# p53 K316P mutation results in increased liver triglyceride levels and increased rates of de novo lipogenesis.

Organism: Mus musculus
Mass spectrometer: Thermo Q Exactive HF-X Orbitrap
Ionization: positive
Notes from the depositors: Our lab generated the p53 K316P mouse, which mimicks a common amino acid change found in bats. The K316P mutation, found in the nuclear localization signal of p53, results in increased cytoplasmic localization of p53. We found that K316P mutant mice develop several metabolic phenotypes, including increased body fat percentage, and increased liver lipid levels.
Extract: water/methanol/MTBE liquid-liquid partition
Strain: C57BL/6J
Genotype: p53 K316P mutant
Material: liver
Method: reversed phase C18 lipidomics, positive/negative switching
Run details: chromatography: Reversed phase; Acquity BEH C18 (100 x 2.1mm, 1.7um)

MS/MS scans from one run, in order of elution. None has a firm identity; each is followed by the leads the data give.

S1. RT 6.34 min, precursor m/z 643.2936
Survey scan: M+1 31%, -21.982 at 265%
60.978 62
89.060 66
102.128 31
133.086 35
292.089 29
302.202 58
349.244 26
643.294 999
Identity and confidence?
Likely formula C33H50O7P2 ([M+Na]+, ion C33H50NaO7P2+). Class: Benzene and substituted derivatives. Another ion of the same compound would help confirm this. Confidence 0.89.
Fragment ions: 292.089 = C22H12O+• | 643.294 = C33H50NaO7P2+ (precursor)

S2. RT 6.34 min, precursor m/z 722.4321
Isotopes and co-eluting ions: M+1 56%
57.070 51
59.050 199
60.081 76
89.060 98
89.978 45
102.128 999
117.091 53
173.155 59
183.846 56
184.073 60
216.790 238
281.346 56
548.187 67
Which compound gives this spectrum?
Formula candidates: C35H64NO14+ 0.58. Assuming C35H64NO14+: fragment formulas: 173.155 C10H21O2+, 117.091 C6H13O2+, 89.060 C4H9O2+, 59.050 C3H7O+, 57.070 C4H9+.

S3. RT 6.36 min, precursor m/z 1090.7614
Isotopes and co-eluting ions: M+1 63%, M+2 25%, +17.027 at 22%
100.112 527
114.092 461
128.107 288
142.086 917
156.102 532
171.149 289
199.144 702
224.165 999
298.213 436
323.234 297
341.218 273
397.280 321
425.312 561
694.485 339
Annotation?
Likely formula C55H99N11O11 ([M+H]+, ion C55H100N11O11+). Confidence 0.78.
Ranked candidates for C55H99N11O11 [M+H]+: CCC1NC(=O)CN(C)C(=O)C(C(C)C)N(C)C(=O)C(CC(C)C)N(C)C(=O)C(CC(C)C)N(C)C(=O)C(C)NC(=O)C(C)NC(=O)C(CC(C)C)N(C)C(=O)C(C(C)C)NC(=O)C(CC(C)C)N(C)C(=O)CN(C)C1=O (17%) | something else (83%)
Fragment ions: 100.112 = C6H14N+ | 114.092 = C6H12NO+ | 128.107 = C7H14NO+ | 142.086 = C7H12NO2+ | 156.102 = C8H14NO2+ | 171.149 = C9H19N2O+ | 199.144 = C10H19N2O2+ | 224.165 = C13H22NO2+ | 298.213 = C15H28N3O3+ | 323.234 = C18H31N2O3+

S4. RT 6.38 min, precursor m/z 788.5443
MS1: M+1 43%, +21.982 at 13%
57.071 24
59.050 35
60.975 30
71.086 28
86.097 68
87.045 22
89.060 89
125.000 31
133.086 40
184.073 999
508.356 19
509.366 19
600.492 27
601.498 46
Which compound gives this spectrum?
Likely the lipid PS 36:2 (C42H78NO10P, [M+H]+). Confidence 0.82.
Fragment ions: 86.097 = C5H12N+ | 184.073 = C5H15NO4P+ | 601.498 = C35H70O5P+

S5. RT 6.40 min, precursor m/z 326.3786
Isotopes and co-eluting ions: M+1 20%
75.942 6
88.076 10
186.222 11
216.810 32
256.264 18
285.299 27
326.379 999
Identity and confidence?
Ion formula probably C22H48N+.

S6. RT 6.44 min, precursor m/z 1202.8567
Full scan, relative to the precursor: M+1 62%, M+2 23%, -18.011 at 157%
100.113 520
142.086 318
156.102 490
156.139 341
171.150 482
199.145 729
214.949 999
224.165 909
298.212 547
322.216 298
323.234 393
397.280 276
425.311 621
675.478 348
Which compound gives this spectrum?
Low-mass fragments fit 171.150 C9H19N2O+, 156.139 C9H18NO+, 156.102 C8H14NO2+, 100.113 C6H14N+.

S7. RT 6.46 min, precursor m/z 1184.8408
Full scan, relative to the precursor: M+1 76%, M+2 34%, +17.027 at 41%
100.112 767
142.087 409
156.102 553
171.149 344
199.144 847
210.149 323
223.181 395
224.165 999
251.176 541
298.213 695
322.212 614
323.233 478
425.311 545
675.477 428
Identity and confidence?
[M+H]+ of C62H109N11O11; a weak lead is CC=CCC(C)C=C1C(=O)NC(CC)C(=O)N(C)CC(=O)N(C)C(CC(C)C)C(=O)NC(C(C)C)C(=O)N(C)C(CC(C)C)C(=O)NC(C)C(=O)NC(C)C(=O)N(C)C(CC(C)C)C(=O)N(C)C(CC(C)C)C(=O)N(C)C(C(C)C)C(=O)N1C or something close to it. Confidence 0.52.
Ranked candidates: CC=CCC(C)C=C1C(=O)NC(CC)C(=O)N(C)CC(=O)N(C)C(CC(C)C)C(=O)NC(C(C)C)C(=O)N(C)C(CC(C)C)C(=O)NC(C)C(=O)NC(C)C(=O)N(C)C(CC(C)C)C(=O)N(C)C(CC(C)C)C(=O)N(C)C(C(C)C)C(=O)N1C as [M+H]+ (21%) | CC=CCC(C)C1CC(C)C2C(=O)N(C)C1C(=O)NC(CC)C(=O)N(C)CC(=O)N(C)C(CC(C)C)C(=O)NC(C(C)C)C(=O)N(C)C(CC(C)C)C(=O)NC(C)C(=O)NC(C)C(=O)N(C)C(CC(C)C)C(=O)N(C)C(CC(C)C)C(=O)N2C as [M+H]+ (5%) | Isocyclosporin A, CC=CCC(C)C1OC(=O)C(C(C)C)N(C)C(=O)C(CC(C)C)N(C)C(=O)C(CC(C)C)N(C)C(=O)C(C)NC(=O)C(C)NC(=O)C(CC(C)C)N(C)C(=O)C(C(C)C)NC(=O)C(CC(C)C)N(C)C(=O)CN(C)C(=O)C(CC)NC(=O)C1NC as [M+H-H2O]+ (3%) | something else (71%)
Fragment ions: 100.112 = C6H14N+ | 142.087 = C7H12NO2+ | 156.102 = C8H14NO2+ | 171.149 = C9H19N2O+ | 199.144 = C10H19N2O2+ | 210.149 = C12H20NO2+ | 223.181 = C13H23N2O+ | 224.165 = C13H22NO2+ | 251.176 = C14H23N2O2+ | 298.213 = C15H28N3O3+

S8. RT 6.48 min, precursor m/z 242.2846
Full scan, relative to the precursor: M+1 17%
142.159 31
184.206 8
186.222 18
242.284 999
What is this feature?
Likely Tetrabutylammonium, CCCC[N+](CCCC)(CCCC)CCCC or a close isomer (C16H36N, [M]+). Class: Organonitrogen compounds. Confidence 0.88.
Ranked candidates for C16H36N [M]+: Tetrabutylammonium, CCCC[N+](CCCC)(CCCC)CCCC (48%) | something else (52%)
Fragment ions: 142.159 = C9H20N+ | 184.206 = C12H26N+ | 186.222 = C12H28N+ | 242.284 = C16H36N+ (precursor)

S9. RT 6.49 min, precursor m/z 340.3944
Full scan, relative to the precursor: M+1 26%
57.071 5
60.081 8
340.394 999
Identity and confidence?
Ion formula probably C23H50N+. Confidence 0.89.
Fragment ions: 57.071 = C4H9+ | 60.081 = C3H10N+ | 340.394 = C23H50N+ (precursor)

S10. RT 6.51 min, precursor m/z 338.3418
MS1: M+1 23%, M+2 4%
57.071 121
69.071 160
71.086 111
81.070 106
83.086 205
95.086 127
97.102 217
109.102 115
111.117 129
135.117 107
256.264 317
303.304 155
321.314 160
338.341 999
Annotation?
Likely formula C22H43NO ([M+H]+, ion C22H44NO+). Confidence 0.76.
Fragment ions: 57.071 = C4H9+ | 69.071 = C5H9+ | 71.086 = C5H11+ | 81.070 = C6H9+ | 83.086 = C6H11+ | 95.086 = C7H11+ | 97.102 = C7H13+ | 109.102 = C8H13+ | 111.117 = C8H15+ | 135.117 = C10H15+ | 256.264 = C16H34NO+ | 303.304 = C22H39+ | 338.341 = C22H44NO+ (precursor)

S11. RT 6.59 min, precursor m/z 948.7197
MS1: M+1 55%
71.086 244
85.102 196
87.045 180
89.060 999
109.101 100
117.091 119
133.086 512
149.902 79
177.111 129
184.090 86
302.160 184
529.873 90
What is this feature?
Likely formula C48H98O16 ([M+NH4]+, ion C48H102NO16+). Confidence 0.85.
Ranked candidates for C48H98O16 [M+NH4]+: CCCCCCCCCCCCCCCCCCOCCOCCOCCOCCOCCOCCOCCOCCOCCOCCOCCOCCOCCOCCOCCO (48%) | something else (52%)
Fragment ions: 71.086 = C5H11+ | 85.102 = C6H13+ | 87.045 = C4H7O2+ | 89.060 = C4H9O2+ | 109.101 = C8H13+ | 117.091 = C6H13O2+ | 133.086 = C6H13O3+ | 302.160 = C14H24NO6+

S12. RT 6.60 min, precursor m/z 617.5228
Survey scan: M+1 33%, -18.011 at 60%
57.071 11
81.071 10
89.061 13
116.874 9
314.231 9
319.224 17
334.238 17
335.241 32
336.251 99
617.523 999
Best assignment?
Low-mass fragments fit 89.061 C4H9O2+, 57.071 C4H9+.

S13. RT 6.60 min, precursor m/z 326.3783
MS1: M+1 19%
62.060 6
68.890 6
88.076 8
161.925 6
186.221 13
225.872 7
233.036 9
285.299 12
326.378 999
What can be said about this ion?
Composition C22H48N+; not identified further.

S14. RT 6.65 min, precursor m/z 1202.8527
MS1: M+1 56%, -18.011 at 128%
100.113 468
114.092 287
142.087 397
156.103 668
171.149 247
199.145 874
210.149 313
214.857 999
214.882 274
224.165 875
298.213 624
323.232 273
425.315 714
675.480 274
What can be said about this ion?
Likely formula C62H111N11O12 ([M+H]+, ion C62H112N11O12+). Class: Peptidomimetics. Confidence 0.95.
Fragment ions: 100.113 = C6H14N+ | 114.092 = C6H12NO+ | 142.087 = C7H12NO2+ | 156.103 = C8H14NO2+ | 171.149 = C9H19N2O+ | 199.145 = C10H19N2O2+ | 210.149 = C10H18N4O+• | 224.165 = C13H22NO2+ | 298.213 = C15H28N3O3+ | 323.232 = C14H27N8O+

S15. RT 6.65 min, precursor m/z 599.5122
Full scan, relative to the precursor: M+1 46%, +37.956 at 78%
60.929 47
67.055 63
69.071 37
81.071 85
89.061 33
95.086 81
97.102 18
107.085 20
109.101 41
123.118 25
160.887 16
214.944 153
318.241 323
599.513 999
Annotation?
Low-mass fragments fit 123.118 C9H15+, 109.101 C8H13+, 107.085 C8H11+, 97.102 C7H13+, 95.086 C7H11+, 89.061 C4H9O2+, 81.071 C6H9+, 69.071 C5H9+, 67.055 C5H7+.

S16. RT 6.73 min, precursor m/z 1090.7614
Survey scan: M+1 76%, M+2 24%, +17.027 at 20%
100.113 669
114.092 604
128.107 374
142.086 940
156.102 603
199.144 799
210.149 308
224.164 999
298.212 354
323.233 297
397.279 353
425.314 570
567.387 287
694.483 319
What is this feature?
Likely formula C55H99N11O11 ([M+H]+, ion C55H100N11O11+). Confidence 0.78.
Ranked candidates for C55H99N11O11 [M+H]+: CCC1NC(=O)CN(C)C(=O)C(C(C)C)N(C)C(=O)C(CC(C)C)N(C)C(=O)C(CC(C)C)N(C)C(=O)C(C)NC(=O)C(C)NC(=O)C(CC(C)C)N(C)C(=O)C(C(C)C)NC(=O)C(CC(C)C)N(C)C(=O)CN(C)C1=O (17%) | something else (83%)
Fragment ions: 100.113 = C6H14N+ | 114.092 = C6H12NO+ | 128.107 = C7H14NO+ | 142.086 = C7H12NO2+ | 156.102 = C8H14NO2+ | 199.144 = C10H19N2O2+ | 210.149 = C12H20NO2+ | 224.164 = C11H20N4O+•

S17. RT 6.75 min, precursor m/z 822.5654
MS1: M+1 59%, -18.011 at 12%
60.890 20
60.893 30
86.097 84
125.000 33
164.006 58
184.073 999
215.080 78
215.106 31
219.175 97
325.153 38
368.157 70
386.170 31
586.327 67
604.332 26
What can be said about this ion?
Ion formula probably C46H81NO9P+. Confidence 0.62.
Fragment ions: 86.097 = C5H12N+ | 184.073 = C5H15NO4P+ | 219.175 = C15H23O+

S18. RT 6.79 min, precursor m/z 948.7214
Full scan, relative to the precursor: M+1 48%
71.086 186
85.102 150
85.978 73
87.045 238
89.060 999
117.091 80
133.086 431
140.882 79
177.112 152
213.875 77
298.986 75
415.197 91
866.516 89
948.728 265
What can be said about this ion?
Likely formula C48H98O16 ([M+NH4]+, ion C48H102NO16+). Confidence 0.84.
Ranked candidates for C48H98O16 [M+NH4]+: CCCCCCCCCCCCCCCCCCOCCOCCOCCOCCOCCOCCOCCOCCOCCOCCOCCOCCOCCOCCOCCO (48%) | something else (52%)
Fragment ions: 71.086 = C5H11+ | 85.102 = C6H13+ | 87.045 = C4H7O2+ | 89.060 = C4H9O2+ | 117.091 = C6H13O2+ | 133.086 = C6H13O3+ | 177.112 = C8H17O4+ | 415.197 = C20H31O9+ | 948.728 = C48H102NO16+ (precursor)

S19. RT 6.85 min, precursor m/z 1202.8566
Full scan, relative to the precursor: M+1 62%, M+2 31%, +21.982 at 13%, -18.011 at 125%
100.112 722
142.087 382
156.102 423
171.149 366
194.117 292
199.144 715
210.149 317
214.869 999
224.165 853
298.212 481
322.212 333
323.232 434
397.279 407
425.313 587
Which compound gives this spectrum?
Low-mass fragments fit 142.087 C7H12NO2+, 100.112 C6H14N+.

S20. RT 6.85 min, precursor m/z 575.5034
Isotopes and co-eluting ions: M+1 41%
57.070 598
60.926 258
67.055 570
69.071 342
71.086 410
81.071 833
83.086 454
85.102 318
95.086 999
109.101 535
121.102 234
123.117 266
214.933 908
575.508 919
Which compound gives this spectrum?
Likely formula C37H68O5 ([M+H-H2O]+, ion C37H67O4+). Confidence 0.89.
Fragment ions: 57.070 = C4H9+ | 67.055 = C5H7+ | 69.071 = C5H9+ | 71.086 = C5H11+ | 81.071 = C6H9+ | 83.086 = C6H11+ | 85.102 = C6H13+ | 95.086 = C7H11+ | 109.101 = C8H13+ | 121.102 = C9H13+ | 123.117 = C9H15+ | 575.508 = C37H67O4+ (precursor)

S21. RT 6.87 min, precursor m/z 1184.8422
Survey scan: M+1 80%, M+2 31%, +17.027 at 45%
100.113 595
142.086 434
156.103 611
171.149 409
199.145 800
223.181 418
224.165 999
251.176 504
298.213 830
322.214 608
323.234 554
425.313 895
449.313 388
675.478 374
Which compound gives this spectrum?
[M+H]+ of C62H109N11O11; a weak lead is CC=CCC(C)C=C1C(=O)NC(CC)C(=O)N(C)CC(=O)N(C)C(CC(C)C)C(=O)NC(C(C)C)C(=O)N(C)C(CC(C)C)C(=O)NC(C)C(=O)NC(C)C(=O)N(C)C(CC(C)C)C(=O)N(C)C(CC(C)C)C(=O)N(C)C(C(C)C)C(=O)N1C or something close to it. Confidence 0.52.
Ranked candidates: CC=CCC(C)C=C1C(=O)NC(CC)C(=O)N(C)CC(=O)N(C)C(CC(C)C)C(=O)NC(C(C)C)C(=O)N(C)C(CC(C)C)C(=O)NC(C)C(=O)NC(C)C(=O)N(C)C(CC(C)C)C(=O)N(C)C(CC(C)C)C(=O)N(C)C(C(C)C)C(=O)N1C as [M+H]+ (21%) | CC=CCC(C)C1CC(C)C2C(=O)N(C)C1C(=O)NC(CC)C(=O)N(C)CC(=O)N(C)C(CC(C)C)C(=O)NC(C(C)C)C(=O)N(C)C(CC(C)C)C(=O)NC(C)C(=O)NC(C)C(=O)N(C)C(CC(C)C)C(=O)N(C)C(CC(C)C)C(=O)N2C as [M+H]+ (5%) | Isocyclosporin A, CC=CCC(C)C1OC(=O)C(C(C)C)N(C)C(=O)C(CC(C)C)N(C)C(=O)C(CC(C)C)N(C)C(=O)C(C)NC(=O)C(C)NC(=O)C(CC(C)C)N(C)C(=O)C(C(C)C)NC(=O)C(CC(C)C)N(C)C(=O)CN(C)C(=O)C(CC)NC(=O)C1NC as [M+H-H2O]+ (3%) | something else (71%)
Fragment ions: 100.113 = C6H14N+ | 142.086 = C7H12NO2+ | 156.103 = C8H14NO2+ | 171.149 = C9H19N2O+ | 199.145 = C10H19N2O2+ | 223.181 = C13H23N2O+ | 224.165 = C13H22NO2+ | 251.176 = C14H23N2O2+ | 298.213 = C15H28N3O3+ | 322.214 = C17H28N3O3+ | 323.234 = C18H31N2O3+

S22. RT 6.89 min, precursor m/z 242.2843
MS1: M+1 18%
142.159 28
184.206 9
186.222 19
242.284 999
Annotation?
Likely Tetrabutylammonium, CCCC[N+](CCCC)(CCCC)CCCC or a close isomer (C16H36N, [M]+). Confidence 0.88.
Ranked candidates for C16H36N [M]+: Tetrabutylammonium, CCCC[N+](CCCC)(CCCC)CCCC (48%) | something else (52%)
Fragment ions: 142.159 = C9H20N+ | 184.206 = C12H26N+ | 186.222 = C12H28N+ | 242.284 = C16H36N+ (precursor)

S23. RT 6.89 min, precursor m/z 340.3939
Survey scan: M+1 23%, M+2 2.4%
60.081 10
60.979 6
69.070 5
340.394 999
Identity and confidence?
Ion formula probably C23H50N+. Confidence 0.63.
Ranked candidates for C23H50N [M]+: trimethyl(4-octyldodecyl)azanium, CCCCCCCCC(CCCCCCCC)CCC[N+](C)(C)C (11%) | trimethyl(2-octyldodecyl)azanium, CCCCCCCCCCC(CCCCCCCC)C[N+](C)(C)C (4%) | something else (85%)
Fragment ions: 60.081 = C3H10N+ | 69.070 = C5H9+ | 340.394 = C23H50N+ (precursor)

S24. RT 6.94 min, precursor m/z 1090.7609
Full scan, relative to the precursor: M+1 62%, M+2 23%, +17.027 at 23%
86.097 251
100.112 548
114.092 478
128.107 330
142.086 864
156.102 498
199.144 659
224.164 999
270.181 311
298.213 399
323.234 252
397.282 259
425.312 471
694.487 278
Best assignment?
Likely formula C55H99N11O11 ([M+H]+, ion C55H100N11O11+). Confidence 0.78.
Ranked candidates for C55H99N11O11 [M+H]+: CCC1NC(=O)CN(C)C(=O)C(C(C)C)N(C)C(=O)C(CC(C)C)N(C)C(=O)C(CC(C)C)N(C)C(=O)C(C)NC(=O)C(C)NC(=O)C(CC(C)C)N(C)C(=O)C(C(C)C)NC(=O)C(CC(C)C)N(C)C(=O)CN(C)C1=O (17%) | something else (83%)
Fragment ions: 86.097 = C5H12N+ | 100.112 = C6H14N+ | 114.092 = C6H12NO+ | 128.107 = C7H14NO+ | 142.086 = C7H12NO2+ | 156.102 = C8H14NO2+ | 199.144 = C10H19N2O2+ | 224.164 = C13H22NO2+ | 270.181 = C13H24N3O3+ | 298.213 = C15H28N3O3+ | 323.234 = C18H31N2O3+

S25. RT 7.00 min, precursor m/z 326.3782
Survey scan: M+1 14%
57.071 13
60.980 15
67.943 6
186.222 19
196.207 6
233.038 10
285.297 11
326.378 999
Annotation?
[M]+ of C22H48N; a weak lead is Didecyl-dimethylammonium, CCCCCCCCCC[N+](C)(C)CCCCCCCCCC or something close to it.

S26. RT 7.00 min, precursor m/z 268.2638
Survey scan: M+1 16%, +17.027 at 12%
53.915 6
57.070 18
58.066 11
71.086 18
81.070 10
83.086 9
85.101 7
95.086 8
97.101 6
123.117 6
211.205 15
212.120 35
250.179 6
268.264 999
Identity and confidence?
Composition C17H34NO+; not identified further. Confidence 1.00.
Fragment ions: 57.070 = C4H9+ | 58.066 = C3H8N+ | 71.086 = C5H11+ | 81.070 = C6H9+ | 83.086 = C6H11+ | 85.101 = C6H13+ | 95.086 = C7H11+ | 97.101 = C7H13+ | 123.117 = C9H15+ | 268.264 = C17H34NO+ (precursor)

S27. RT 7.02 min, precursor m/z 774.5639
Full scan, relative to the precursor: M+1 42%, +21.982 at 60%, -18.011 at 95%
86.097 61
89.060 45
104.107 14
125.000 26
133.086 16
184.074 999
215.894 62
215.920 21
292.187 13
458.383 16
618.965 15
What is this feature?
Likely the lipid PC 34:2;O (C42H80NO9P, [M+H]+). Confidence 0.84.
Fragment ions: 86.097 = C5H12N+ | 184.074 = C5H15NO4P+

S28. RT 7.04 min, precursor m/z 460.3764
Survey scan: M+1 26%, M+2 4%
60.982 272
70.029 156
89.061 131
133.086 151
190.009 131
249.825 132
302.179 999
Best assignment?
Low-mass fragments fit 89.061 C4H9O2+, 70.029 C3H4NO+.

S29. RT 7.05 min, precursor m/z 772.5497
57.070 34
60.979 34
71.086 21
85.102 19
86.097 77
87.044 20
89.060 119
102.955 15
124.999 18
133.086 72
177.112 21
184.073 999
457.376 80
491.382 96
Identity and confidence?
Likely the lipid PC 34:3;O (C42H78NO9P, [M+H]+). This scan alone may not settle the call. Confidence 0.81. The spectrum may be mixed.
Fragment ions: 86.097 = C5H12N+ | 184.073 = C5H15NO4P+
